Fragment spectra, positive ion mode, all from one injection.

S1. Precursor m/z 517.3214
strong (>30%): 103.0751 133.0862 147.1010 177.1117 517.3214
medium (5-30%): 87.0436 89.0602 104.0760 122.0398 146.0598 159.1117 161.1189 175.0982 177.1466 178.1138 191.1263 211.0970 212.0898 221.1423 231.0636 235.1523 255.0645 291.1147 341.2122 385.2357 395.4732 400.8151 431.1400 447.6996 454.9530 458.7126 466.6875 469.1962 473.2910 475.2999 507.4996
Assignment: C23H49O12+; most likely C23H48O12 as [M+H]+. No structure assigned. Likely class: Organooxygen compounds. Elutes at 3.1 min.
Chance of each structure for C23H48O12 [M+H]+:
- 0.30 COCCOCCOCCOCCOCCOCCOCCOCCOCCOCCOCCO
- 0.07 OCCCOCCOCCOCCOCCOCCOCCOCCOCCOCCOCCO
- 0.04 OCCOCCOCCOCCCOCCOCCOCCOCCOCCOCCOCCO (in silico)
- 0.59 something else
Peak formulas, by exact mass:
- 517.3214 = precursor
- 473.2910 = C21H45O11+ (C2H4O lost)
- 235.1523 = C11H23O5+
- 231.0636 = C13H11O4+
- 211.0970 = C11H15O4+
- 191.1263 = C9H19O4+
- 177.1117 = C8H17O4+
- 175.0982 = C8H15O4+
- 161.1189 = C8H17O3+
- 147.1010 = C7H15O3+
- 133.0862 = C6H13O3+
- 103.0751 = C5H11O2+
- 89.0602 = C4H9O2+
- 87.0436 = C4H7O2+

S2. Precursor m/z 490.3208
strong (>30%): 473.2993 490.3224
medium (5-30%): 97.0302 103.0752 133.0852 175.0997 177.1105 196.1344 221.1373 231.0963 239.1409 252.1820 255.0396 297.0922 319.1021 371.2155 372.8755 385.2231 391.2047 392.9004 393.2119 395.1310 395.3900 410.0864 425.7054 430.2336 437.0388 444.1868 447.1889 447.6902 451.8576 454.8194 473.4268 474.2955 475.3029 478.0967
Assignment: Ion formula C21H48NO11+; adduct and structure open. A better scan would help confirm this. Elutes at 3.0 min.

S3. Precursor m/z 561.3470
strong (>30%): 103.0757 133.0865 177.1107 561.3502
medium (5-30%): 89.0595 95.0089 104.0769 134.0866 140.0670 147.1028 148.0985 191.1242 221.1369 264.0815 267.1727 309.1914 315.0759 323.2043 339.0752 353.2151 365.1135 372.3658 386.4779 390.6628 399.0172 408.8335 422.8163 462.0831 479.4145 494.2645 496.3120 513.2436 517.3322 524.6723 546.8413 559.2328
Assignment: C25H53O13+; most likely C25H52O13 as [M+H]+. No structure assigned. Elutes at 3.1 min.
Chance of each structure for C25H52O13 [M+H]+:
- 0.38 COCCOCCOCCOCCOCCOCCOCCOCCOCCOCCOCCOCCO
- 0.06 CC(O)COCCOCCOCCOCCOCCOCCOCCOCCOCCOCCOCCO
- 0.56 something else
Peak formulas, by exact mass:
- 561.3502 = precursor
- 353.2151 = C16H33O8+
- 323.2043 = C15H31O7+
- 309.1914 = C14H29O7+
- 267.1727 = C19H23O+
- 221.1369 = C10H21O5+
- 177.1107 = C8H17O4+
- 147.1028 = C7H15O3+
- 133.0865 = C6H13O3+
- 103.0757 = C5H11O2+
- 89.0595 = C4H9O2+

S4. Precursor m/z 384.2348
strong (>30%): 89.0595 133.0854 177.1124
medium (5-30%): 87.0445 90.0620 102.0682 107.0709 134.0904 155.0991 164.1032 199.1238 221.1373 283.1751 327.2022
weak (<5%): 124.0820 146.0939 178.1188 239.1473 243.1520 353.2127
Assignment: C18H35NNaO6+; most likely C18H35NO6 as [M+Na]+. No structure assigned. This ion alone may not settle the call. Elutes at 3.2 min.
Peak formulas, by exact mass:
- 239.1473 = C10H23O6+
- 221.1373 = C10H21O5+
- 177.1124 = C8H17O4+
- 164.1032 = C8H15NNaO+
- 133.0854 = C6H13O3+
- 107.0709 = C4H11O3+
- 89.0595 = C4H9O2+
- 87.0445 = C4H7O2+

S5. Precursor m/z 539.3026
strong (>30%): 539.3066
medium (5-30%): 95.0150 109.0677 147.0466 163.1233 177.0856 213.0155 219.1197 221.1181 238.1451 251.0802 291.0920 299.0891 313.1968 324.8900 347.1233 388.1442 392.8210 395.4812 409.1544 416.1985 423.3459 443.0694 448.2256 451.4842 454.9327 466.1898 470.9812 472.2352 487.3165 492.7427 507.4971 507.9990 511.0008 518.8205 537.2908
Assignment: Best ion formula, uncertain: C23H48NaO12+. This ion alone may not settle the call. Elutes at 3.1 min.

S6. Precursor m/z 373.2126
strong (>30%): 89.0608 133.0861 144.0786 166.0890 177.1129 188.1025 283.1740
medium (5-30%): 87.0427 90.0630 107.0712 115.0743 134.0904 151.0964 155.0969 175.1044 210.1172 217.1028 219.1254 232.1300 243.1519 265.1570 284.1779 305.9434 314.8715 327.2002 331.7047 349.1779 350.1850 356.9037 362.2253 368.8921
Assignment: Fragments with one fitting formula: 89.0608 C4H9O2+, 87.0427 C4H7O2+. Possible markers: 89.0608 (polyethylene glycol unit). Elutes at 3.2 min.

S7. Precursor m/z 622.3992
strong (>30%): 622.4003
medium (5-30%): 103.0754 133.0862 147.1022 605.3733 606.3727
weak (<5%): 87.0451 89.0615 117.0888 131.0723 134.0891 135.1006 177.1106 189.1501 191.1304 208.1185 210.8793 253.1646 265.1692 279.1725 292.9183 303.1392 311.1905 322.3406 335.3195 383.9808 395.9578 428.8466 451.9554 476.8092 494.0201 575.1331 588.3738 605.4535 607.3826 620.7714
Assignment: Best ion formula, uncertain: C27H60NO14+. Likely class: Organooxygen compounds. Elutes at 3.2 min.
Peak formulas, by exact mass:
- 622.4003 = precursor
- 606.3727 = C26H56NO14+ (CH4 lost)
- 605.3733 = C27H57O14+ (NH3 lost)
- 303.1392 = C21H19O2+
- 279.1725 = C20H23O+
- 253.1646 = C11H25O6+
- 208.1185 = C8H18NO5+
- 189.1501 = C10H21O3+
- 177.1106 = C8H17O4+
- 147.1022 = C7H15O3+
- 135.1006 = C6H15O3+
- 133.0862 = C6H13O3+
- 103.0754 = C5H11O2+
- 89.0615 = C4H9O2+
- 87.0451 = C4H7O2+

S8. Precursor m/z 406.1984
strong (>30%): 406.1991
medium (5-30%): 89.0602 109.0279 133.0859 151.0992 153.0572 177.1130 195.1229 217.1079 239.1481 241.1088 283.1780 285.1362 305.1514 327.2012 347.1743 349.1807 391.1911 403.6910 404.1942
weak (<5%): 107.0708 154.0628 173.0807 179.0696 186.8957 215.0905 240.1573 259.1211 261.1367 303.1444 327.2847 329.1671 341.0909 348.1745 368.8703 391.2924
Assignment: Fragments with one fitting formula: 89.0602 C4H9O2+. Possible markers: 89.0602 (polyethylene glycol unit). Tentative formulas, best first: C20H28N3O6+ (score 0.15, explains 82%). Elutes at 3.0 min.

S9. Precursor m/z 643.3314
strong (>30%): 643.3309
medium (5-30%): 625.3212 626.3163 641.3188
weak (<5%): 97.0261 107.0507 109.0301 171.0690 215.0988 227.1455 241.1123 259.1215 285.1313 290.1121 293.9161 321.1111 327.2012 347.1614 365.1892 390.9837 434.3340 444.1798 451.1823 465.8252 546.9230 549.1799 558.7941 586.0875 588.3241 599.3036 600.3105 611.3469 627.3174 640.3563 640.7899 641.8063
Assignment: Best ion formula, uncertain: C27H56KO14+. This ion alone may not settle the call. Elutes at 3.1 min.

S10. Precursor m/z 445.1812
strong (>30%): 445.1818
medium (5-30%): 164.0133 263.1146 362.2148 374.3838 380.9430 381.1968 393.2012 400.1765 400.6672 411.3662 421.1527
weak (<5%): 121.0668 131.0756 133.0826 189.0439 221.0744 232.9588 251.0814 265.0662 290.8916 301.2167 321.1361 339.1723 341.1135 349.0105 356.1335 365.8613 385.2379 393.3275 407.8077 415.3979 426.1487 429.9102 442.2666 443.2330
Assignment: Best ion formula, uncertain: C22H30NaO8+. This ion alone may not settle the call. Elutes at 3.1 min.

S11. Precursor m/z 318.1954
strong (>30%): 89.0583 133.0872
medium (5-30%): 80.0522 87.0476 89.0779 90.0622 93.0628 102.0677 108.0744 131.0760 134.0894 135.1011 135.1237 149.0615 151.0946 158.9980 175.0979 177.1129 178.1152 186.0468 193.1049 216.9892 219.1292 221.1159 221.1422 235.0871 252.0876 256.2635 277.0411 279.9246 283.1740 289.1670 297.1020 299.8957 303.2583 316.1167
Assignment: Fragments with one fitting formula: 89.0583 C4H9O2+. Possible markers: 89.0583 (polyethylene glycol unit). Elutes at 3.0 min.

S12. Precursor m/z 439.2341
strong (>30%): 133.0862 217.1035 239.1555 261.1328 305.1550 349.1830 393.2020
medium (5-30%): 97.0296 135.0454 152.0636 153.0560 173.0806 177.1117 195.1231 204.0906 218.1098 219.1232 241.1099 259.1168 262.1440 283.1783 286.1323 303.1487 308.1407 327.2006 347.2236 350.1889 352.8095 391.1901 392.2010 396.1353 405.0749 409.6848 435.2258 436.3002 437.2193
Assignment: Tentative formulas, best first: C24H31N4O4+ (score 0.11, explains 95%). Elutes at 3.1 min.

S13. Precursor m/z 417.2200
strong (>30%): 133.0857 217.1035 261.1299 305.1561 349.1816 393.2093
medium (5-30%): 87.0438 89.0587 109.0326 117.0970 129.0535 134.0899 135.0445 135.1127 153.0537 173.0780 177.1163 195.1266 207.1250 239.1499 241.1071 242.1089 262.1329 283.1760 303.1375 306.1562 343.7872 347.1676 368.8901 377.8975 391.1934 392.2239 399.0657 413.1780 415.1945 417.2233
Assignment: Fragments with one fitting formula: 89.0587 C4H9O2+, 87.0438 C4H7O2+. Elutes at 3.0 min.

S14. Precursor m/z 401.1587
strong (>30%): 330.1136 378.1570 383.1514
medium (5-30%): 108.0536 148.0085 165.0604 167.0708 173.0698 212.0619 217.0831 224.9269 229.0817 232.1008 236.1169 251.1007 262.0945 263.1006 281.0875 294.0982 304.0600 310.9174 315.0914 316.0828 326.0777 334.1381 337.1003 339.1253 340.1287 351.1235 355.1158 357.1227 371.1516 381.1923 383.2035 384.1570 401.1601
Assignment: Best ion formula, uncertain: C22H25O7+. A better scan would help confirm this. Much of the strong signal is not assigned to this ion. Elutes at 3.1 min.

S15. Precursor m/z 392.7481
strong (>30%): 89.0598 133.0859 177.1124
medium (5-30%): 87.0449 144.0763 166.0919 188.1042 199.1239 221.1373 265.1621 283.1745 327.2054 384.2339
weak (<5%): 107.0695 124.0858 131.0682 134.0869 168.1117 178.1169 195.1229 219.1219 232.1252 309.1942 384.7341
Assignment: Fragments with one fitting formula: 89.0598 C4H9O2+, 87.0449 C4H7O2+. Possible markers: 89.0598 (polyethylene glycol unit). Elutes at 3.2 min.

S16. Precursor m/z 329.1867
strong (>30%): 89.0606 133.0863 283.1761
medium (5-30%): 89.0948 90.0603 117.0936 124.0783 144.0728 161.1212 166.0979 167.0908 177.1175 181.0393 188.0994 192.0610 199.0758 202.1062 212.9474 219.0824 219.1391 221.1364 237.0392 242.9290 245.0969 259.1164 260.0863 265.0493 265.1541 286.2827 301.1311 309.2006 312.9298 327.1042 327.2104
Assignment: Best ion formula, uncertain: C19H25N2O3+. A better scan would help confirm this. Elutes at 3.0 min.
Peak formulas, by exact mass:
- 265.1541 = C14H21N2O3+ (C5H4 lost)
- 219.1391 = C14H19O2+
- 219.0824 = C16H11O+
- 199.0758 = C13H11O2+
- 89.0948 = C5H13O+

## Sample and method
Organism or sample type: Homo sapiens
Mass spectrometer: maXis
Extract: ethanol-water 1:1
Material: facial skin swab
Method: C18 reverse phase, ESI positive, maXis
Clinical group: healthy
Data set: Shiseido skin samples
Accession: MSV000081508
